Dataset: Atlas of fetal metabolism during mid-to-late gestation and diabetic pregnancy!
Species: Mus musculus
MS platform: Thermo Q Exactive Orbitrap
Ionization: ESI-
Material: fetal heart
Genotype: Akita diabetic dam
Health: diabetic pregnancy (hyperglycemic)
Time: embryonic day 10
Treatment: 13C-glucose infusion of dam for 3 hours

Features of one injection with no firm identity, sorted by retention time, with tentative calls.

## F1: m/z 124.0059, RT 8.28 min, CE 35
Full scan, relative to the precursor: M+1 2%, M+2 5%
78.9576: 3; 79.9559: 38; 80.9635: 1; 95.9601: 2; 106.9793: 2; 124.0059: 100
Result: Likely inorganic or metal-containing ion.

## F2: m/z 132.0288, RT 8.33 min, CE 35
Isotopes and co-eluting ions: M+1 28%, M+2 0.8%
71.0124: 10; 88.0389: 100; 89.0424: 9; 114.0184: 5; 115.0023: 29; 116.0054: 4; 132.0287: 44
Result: Mass differences fit NH3 to 115.0023, CO2 to 88.0389. No confident formula. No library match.

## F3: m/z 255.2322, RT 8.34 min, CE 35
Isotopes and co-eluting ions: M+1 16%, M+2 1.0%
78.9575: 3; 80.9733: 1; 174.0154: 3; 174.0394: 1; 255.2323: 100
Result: The ion is C16H31O2-. A better scan would help confirm this.
